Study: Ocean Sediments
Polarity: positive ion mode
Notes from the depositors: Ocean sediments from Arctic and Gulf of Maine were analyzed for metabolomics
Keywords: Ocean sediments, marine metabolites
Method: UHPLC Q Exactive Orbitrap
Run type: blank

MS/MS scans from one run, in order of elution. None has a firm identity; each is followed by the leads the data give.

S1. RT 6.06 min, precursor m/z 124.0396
strong, 30-100% | 124.0396 [precursor]
medium, 5-30% | 80.0502 [C5H6N+ (CO2 lost)], 96.0449 [C5H6NO+ (CO lost)]
weak, 0-5% | 80.0169, 81.0150, 90.0200, 96.0813, 101.0256, 105.9554, 112.0396
Annotation: Likely formula C6H5NO2 ([M+H]+, ion C6H6NO2+). Class: Pyridines and derivatives. Estimated probability 0.79.
Structure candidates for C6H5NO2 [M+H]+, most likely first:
nicotinic acid, O=C(O)c1cccnc1: 15%
Isonicotinic acid, O=C(O)c1ccncc1: 5%
1,4-dihydrofuro[3,4-b]pyrrol-6-one, O=C1OCc2cc[nH]c21: 5%
none of these: 75%

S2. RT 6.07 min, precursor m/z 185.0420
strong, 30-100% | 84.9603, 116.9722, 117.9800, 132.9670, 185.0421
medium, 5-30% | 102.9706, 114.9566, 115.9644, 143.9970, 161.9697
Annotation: Likely inorganic or metal-containing ion. Estimated probability 0.80.

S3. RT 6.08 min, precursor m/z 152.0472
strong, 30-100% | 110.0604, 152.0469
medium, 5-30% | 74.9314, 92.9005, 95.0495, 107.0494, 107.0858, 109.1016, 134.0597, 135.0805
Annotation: Fragments with one fitting formula: 107.0494 C7H7O+, 95.0495 C6H7O+. No formula scored well. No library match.

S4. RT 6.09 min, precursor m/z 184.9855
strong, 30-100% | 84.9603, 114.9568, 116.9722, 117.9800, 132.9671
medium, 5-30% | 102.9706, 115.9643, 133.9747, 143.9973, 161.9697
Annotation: Likely inorganic or metal-containing ion. Estimated probability 0.80.

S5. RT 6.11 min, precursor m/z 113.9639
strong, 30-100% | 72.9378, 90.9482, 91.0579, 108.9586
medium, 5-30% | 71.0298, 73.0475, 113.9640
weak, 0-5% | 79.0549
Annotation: Reads as iron adduct ion (FeC2H4NO+). Estimated probability 0.97.

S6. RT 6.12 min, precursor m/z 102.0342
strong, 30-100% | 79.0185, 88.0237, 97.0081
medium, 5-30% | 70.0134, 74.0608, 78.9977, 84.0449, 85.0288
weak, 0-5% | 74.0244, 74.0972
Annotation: No formula scored well. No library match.

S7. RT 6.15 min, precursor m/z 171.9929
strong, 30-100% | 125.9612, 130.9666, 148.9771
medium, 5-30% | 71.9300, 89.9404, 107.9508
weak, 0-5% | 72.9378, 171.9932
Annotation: Likely inorganic or metal-containing ion. Estimated probability 0.80.

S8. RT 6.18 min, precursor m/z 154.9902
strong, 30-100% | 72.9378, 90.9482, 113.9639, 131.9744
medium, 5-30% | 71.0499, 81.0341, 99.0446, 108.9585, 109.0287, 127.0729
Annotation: Likely inorganic or metal-containing ion. Estimated probability 0.80.

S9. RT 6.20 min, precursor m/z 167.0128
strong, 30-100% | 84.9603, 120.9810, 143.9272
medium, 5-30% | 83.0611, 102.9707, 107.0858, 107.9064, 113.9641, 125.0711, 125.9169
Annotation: No formula scored well. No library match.

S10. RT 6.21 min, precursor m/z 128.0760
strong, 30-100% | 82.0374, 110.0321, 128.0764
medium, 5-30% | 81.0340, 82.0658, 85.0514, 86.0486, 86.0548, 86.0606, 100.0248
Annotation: No formula scored well. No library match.

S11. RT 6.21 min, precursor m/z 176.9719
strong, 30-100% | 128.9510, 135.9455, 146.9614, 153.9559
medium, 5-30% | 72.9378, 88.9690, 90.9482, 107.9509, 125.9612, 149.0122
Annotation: Likely inorganic or metal-containing ion. Estimated probability 0.80.

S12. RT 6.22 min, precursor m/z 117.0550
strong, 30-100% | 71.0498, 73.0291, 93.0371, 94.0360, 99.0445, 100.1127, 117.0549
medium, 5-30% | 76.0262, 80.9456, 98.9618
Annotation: Likely formula C5H8O3 ([M+H]+, ion C5H9O3+).

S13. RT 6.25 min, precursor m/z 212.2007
strong, 30-100% | 83.0860 [C6H11+ (C7H15NO lost)], 86.0969 [C5H12N+ (C8H14O lost)], 97.1017 [C7H13+ (C6H13NO lost)], 170.1904 [C11H24N+ (C2H2O lost)], 212.2009 [precursor]
medium, 5-30% | 70.0659 [C4H8N+ (C9H18O lost)], 87.1008, 149.1330 [C11H17+ (C2H9NO lost)], 167.1440 [C11H19O+ (C2H7N lost)], 170.1546 [C10H20NO+ (C3H6 lost)]
Annotation: Likely formula C13H25NO ([M+H]+, ion C13H26NO+). Estimated probability 0.81.
Structure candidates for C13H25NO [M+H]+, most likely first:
N-undec-10-enylacetamide, C=CCCCCCCCCCNC(C)=O: 13%
none of these: 87%

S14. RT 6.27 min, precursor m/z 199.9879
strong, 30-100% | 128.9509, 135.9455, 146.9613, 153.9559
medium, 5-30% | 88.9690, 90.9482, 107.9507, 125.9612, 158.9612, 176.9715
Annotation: Likely inorganic or metal-containing ion. Estimated probability 0.80.

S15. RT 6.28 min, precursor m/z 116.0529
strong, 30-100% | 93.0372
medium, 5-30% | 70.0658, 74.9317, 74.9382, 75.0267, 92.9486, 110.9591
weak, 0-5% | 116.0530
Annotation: Best ion formula, uncertain: C5H10NS+. This spectrum alone may not be enough to confirm it. Some main peaks are unassigned, so the spectrum may be mixed.

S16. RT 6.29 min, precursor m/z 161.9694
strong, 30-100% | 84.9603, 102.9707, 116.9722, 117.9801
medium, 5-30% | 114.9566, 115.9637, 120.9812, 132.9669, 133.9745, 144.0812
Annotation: Likely inorganic or metal-containing ion. Estimated probability 0.80.

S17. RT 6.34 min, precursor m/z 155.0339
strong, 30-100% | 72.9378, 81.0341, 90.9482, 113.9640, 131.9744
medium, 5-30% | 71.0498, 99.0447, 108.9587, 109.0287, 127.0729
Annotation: The ion is C7H7O4+. A better scan would help confirm this. Some main peaks are unassigned, so the spectrum may be mixed.

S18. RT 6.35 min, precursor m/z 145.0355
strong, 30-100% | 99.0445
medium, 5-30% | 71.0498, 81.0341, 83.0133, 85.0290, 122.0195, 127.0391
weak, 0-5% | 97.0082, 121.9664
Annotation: Fragments with one fitting formula: 99.0445 C5H7O2+. No formula scored well. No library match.

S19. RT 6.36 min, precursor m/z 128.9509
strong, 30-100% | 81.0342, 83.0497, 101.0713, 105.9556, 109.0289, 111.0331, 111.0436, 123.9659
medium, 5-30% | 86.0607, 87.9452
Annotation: No formula scored well. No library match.

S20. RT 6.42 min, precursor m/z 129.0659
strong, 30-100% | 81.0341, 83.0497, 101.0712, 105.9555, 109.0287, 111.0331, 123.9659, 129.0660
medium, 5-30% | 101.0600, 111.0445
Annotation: The ion is C5H9N2O2+.

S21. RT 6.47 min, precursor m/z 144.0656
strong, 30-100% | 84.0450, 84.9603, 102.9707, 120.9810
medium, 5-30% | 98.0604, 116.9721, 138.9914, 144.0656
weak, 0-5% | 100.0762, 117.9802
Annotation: The ion is C6H10NO3+. Another ion of the same compound would help confirm this. Some main peaks are unassigned, so the spectrum may be mixed.

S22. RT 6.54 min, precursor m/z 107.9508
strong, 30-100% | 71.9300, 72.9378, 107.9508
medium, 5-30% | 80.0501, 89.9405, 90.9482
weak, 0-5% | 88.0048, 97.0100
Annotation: Likely inorganic or metal-containing ion. Estimated probability 0.80.

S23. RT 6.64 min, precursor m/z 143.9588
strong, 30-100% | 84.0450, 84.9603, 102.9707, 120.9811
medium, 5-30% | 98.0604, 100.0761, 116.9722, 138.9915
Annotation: No formula scored well. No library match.

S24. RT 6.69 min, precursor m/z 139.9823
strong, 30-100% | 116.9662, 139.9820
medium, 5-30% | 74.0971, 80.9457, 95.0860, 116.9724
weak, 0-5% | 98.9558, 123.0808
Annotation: No formula scored well. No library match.

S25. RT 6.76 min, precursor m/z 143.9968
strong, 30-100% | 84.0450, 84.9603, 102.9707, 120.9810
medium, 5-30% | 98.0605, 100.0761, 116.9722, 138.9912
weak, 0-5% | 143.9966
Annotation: No formula scored well. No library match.

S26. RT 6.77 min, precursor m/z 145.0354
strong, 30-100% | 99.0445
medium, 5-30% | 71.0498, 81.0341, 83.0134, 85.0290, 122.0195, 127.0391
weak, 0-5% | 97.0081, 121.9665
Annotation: No formula scored well. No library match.

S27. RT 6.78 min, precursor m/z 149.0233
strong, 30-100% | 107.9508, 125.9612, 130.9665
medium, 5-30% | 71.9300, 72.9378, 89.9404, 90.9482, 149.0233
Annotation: Likely inorganic or metal-containing ion. Estimated probability 0.80.

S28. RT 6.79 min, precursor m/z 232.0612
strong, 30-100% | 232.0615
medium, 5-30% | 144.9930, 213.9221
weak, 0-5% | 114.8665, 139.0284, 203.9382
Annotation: Best ion formula, uncertain: C7H15NNaO4S+. This spectrum alone may not be enough to confirm it.

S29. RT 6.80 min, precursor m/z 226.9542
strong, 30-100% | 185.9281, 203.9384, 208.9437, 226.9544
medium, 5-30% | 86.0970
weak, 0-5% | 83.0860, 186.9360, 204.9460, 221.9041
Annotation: Likely inorganic or metal-containing ion. Estimated probability 0.80.

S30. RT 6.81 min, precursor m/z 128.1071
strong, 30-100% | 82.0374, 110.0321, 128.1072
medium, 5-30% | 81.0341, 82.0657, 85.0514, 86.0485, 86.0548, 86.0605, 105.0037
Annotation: Best ion formula, uncertain: C7H14NO+.

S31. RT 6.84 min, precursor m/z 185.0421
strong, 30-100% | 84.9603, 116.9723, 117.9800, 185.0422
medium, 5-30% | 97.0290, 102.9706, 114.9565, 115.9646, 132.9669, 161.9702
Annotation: Likely inorganic or metal-containing ion. Estimated probability 0.80.

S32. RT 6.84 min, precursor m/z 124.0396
strong, 30-100% | 124.0395 [precursor]
medium, 5-30% | 80.0500 [C5H6N+ (CO2 lost)], 96.0449 [C5H6NO+ (CO lost)]
weak, 0-5% | 81.0150, 81.0534, 87.9450, 90.0201, 96.0811, 105.9555, 112.0396
Annotation: Likely formula C6H5NO2 ([M+H]+, ion C6H6NO2+). Class: Pyridines and derivatives. Estimated probability 0.80.
Structure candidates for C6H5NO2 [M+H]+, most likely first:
nicotinic acid, O=C(O)c1cccnc1: 15%
Isonicotinic acid, O=C(O)c1ccncc1: 5%
1,4-dihydrofuro[3,4-b]pyrrol-6-one, O=C1OCc2cc[nH]c21: 5%
none of these: 75%

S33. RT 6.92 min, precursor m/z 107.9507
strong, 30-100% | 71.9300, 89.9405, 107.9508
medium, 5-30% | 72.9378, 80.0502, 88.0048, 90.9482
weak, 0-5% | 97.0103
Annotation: Likely inorganic or metal-containing ion. Estimated probability 0.80.

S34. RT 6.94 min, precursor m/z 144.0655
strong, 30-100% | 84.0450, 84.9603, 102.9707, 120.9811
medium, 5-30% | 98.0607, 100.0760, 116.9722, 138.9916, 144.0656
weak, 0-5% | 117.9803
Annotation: The ion is C6H10NO3+. Another ion of the same compound would help confirm this. Some main peaks are unassigned, so the spectrum may be mixed.
